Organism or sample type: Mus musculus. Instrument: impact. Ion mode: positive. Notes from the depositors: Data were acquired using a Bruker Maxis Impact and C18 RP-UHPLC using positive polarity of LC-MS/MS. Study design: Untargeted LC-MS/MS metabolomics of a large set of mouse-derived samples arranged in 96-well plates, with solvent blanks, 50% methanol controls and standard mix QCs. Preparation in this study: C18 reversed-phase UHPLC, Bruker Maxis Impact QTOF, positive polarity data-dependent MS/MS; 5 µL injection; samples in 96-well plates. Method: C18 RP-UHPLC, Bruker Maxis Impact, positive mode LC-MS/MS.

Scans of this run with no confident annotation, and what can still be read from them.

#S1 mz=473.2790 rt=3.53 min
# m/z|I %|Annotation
70.0671|21|
86.0976|22|
120.0804|100|
121.0854|14|
136.0745|11|C6H8N4+•
143.1173|31|C7H15N2O+
157.0966|8|C7H13N2O2+
159.0897|14|
169.1325|13|C9H17N2O+
171.1121|13|C8H15N2O2+
175.1190|9|C6H15N4O2+
185.0915|19|C8H13N2O3+
201.1260|11|C12H15N3+•
215.1144|10|C8H15N4O3+
215.1378|37|C10H19N2O3+
217.1362|19|C10H21N2OS+
219.1494|10|C13H19N2O+
229.1221|9|C15H17O2+
229.1543|88|C11H21N2O3+
230.1560|16|
298.1745|8|
314.6924|12|
C22H41N4O5S+; most likely C22H40N4O5S as [M+H]+. No structure assigned. This scan alone may not settle the call.

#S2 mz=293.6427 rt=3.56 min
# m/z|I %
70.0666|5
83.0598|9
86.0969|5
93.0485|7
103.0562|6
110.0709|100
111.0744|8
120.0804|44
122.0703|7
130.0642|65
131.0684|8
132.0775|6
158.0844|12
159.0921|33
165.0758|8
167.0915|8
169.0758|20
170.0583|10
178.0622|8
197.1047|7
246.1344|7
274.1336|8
By mass alone: 86.0969 C5H12N+, 83.0598 C4H7N2+.

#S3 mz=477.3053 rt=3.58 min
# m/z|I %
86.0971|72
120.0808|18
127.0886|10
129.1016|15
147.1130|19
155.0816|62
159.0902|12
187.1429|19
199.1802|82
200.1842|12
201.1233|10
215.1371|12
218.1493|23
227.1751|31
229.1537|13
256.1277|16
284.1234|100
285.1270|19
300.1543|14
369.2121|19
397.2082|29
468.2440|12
By mass alone: 86.0971 C5H12N+. Possible markers: 86.0971 (leucine or isoleucine immonium).

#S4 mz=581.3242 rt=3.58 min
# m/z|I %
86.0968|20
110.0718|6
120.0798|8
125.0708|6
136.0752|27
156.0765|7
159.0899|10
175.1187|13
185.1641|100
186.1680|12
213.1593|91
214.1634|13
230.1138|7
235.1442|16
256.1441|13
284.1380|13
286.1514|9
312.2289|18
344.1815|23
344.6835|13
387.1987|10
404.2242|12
By mass alone: 156.0765 C6H10N3O2+, 125.0708 C6H9N2O+, 86.0968 C5H12N+. Possible markers: 86.0968 (leucine or isoleucine immonium).

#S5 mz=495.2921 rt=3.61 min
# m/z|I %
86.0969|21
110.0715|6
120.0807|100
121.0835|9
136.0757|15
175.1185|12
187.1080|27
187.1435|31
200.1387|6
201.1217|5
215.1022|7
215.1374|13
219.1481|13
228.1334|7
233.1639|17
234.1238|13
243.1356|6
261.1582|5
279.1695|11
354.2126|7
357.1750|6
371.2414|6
By mass alone: 136.0757 C8H10NO+, 86.0969 C5H12N+. Possible markers: 136.0757 (tyrosine immonium), 86.0969 (leucine or isoleucine immonium).

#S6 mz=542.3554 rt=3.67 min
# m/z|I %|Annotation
70.0672|5|
86.0973|14|
120.0815|13|
136.0753|19|C8H10NO+
143.1162|3|
159.0892|7|
169.1313|3|
183.1126|5|C9H15N2O2+
183.1489|6|C10H19N2O+
187.1438|14|C9H19N2O2+
197.1273|21|C10H17N2O2+
200.1399|6|C9H18N3O2+
215.1386|100|C10H19N2O3+
216.1422|13|
217.1413|4|
229.1538|28|C11H21N2O3+
230.1588|4|
283.1446|3|
300.1540|4|
310.2132|6|
320.1577|3|
328.2232|7|C16H30N3O4+
C26H48N5O7+; most likely C26H47N5O7 as [M+H]+. No structure assigned.

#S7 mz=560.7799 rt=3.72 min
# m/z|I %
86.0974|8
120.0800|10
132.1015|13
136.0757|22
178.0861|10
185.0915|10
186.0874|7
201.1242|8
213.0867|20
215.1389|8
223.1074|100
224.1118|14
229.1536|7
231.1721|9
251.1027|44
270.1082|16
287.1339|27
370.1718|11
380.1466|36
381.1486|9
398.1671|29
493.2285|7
By mass alone: 136.0757 C8H10NO+. Possible markers: 136.0757 (tyrosine immonium).

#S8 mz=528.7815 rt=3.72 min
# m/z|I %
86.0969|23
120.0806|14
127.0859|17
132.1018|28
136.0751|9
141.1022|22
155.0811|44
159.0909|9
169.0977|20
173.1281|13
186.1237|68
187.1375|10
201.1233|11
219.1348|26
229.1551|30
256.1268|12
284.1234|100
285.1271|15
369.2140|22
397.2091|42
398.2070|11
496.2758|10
By mass alone: 159.0909 C10H11N2+, 141.1022 C7H13N2O+, 132.1018 C6H14NO2+, 86.0969 C5H12N+. Possible markers: 86.0969 (leucine or isoleucine immonium).

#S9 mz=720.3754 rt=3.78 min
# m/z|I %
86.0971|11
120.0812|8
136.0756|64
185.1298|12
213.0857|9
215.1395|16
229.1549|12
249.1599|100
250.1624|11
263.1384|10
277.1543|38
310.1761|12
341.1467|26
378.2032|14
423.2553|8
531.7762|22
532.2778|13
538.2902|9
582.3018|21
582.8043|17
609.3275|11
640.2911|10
By mass alone: 136.0756 C8H10NO+, 86.0971 C5H12N+. Possible markers: 136.0756 (tyrosine immonium).

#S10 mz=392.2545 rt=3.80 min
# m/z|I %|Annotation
86.0965|23|C5H12N+
87.1014|4|
101.0713|5|C4H9N2O+
110.0733|4|
120.0805|100|
121.0835|6|
143.1189|9|
157.0943|3|
167.0820|7|C8H11N2O2+
171.1116|8|C8H15N2O2+
175.1190|3|
185.0907|7|
187.1427|4|
199.1798|4|
233.1651|21|C14H21N2O+
245.1271|4|
245.1856|5|C12H25N2O3+
261.1565|5|
276.1277|4|
[M+H]+ of C21H33N3O4; a weak lead is Phe-Leu-Ile, CCC(C)C(NC(=O)C(CC(C)C)NC(=O)C(N)Cc1ccccc1)C(=O)O or something close to it. Likely class: Polypeptides.

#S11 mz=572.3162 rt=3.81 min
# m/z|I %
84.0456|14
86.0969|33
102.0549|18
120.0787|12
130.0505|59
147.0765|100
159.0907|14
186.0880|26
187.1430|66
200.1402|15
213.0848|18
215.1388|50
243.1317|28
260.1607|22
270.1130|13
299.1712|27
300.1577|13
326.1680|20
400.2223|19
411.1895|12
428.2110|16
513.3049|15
By mass alone: 159.0907 C10H11N2+, 147.0765 C5H11N2O3+, 130.0505 C5H8NO3+, 102.0549 C4H8NO2+, 86.0969 C5H12N+. Possible markers: 86.0969 (leucine or isoleucine immonium).

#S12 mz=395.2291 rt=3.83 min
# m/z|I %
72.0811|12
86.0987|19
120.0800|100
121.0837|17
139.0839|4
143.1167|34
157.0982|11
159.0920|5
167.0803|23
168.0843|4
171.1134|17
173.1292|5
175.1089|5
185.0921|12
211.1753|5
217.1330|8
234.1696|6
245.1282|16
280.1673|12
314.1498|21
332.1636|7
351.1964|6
By mass alone: 72.0811 C4H10N+.

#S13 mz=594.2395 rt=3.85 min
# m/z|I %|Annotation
86.0965|14|C5H12N+
120.0810|15|
126.0223|25|C2H8NO3S+
159.0903|11|
208.0637|29|C7H14NO4S+
215.1384|17|
227.1425|23|C16H19O+
229.1567|18|
253.1576|9|C18H21O+
283.2070|9|
317.2255|21|C24H29+
335.2367|99|C24H31O+
336.2395|27|
337.2463|9|
352.1601|9|
353.2501|29|C21H37O2S+
460.2519|56|
461.2560|24|
462.2626|12|
478.2618|100|C22H40NO10+
479.2643|39|
480.2692|15|
C26H44NO10S2+; most likely C26H43NO10S2 as [M+H]+. No structure assigned. Likely class: Steroids and steroid derivatives.

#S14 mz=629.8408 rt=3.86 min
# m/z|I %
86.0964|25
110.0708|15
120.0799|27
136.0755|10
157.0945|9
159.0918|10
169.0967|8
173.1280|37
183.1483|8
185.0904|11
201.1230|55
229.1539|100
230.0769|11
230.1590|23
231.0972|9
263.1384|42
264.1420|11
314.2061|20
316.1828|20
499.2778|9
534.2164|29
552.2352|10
By mass alone: 159.0918 C10H11N2+, 136.0755 C8H10NO+, 110.0708 C5H8N3+, 86.0964 C5H12N+. Possible markers: 86.0964 (leucine or isoleucine immonium).

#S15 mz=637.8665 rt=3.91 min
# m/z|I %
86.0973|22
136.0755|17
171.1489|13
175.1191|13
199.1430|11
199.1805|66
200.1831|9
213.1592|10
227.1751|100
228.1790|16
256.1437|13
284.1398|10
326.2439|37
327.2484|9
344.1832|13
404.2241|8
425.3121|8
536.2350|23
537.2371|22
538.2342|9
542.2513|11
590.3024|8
By mass alone: 136.0755 C8H10NO+. Possible markers: 136.0755 (tyrosine immonium).
